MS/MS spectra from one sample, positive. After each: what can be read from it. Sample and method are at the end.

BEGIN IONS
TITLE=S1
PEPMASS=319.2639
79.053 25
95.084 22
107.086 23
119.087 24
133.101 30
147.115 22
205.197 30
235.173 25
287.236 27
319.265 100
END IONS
Composition C21H35O2+; not identified further. tR 466 s.

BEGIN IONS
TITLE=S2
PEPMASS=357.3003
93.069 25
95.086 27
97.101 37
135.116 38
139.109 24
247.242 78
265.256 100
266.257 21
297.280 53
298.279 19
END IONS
Composition C21H41O4+; not identified further. tR 469 s.

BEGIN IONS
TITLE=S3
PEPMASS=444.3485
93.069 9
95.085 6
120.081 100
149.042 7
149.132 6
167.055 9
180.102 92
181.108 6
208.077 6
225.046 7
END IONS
By mass alone: 120.081 C8H10N+, 95.085 C7H11+. Commonly read as 120.081 (phenylalanine immonium), though other structures fit. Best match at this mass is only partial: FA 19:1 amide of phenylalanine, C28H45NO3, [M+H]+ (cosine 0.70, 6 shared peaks). tR 474 s.

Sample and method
Species: Homo sapiens
MS platform: maXis
Study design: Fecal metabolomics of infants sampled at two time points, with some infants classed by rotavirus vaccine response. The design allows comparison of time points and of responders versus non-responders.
Recent antibiotic use: <1 month
Extract: ethanol extraction
Clinical group: rotavirus vaccine non-responder
Material: stool
Project: CMI - UVA Fecal Metabolomics 10.11.2018
Keywords: CMI, GNPS, Fecal, Metabolomics
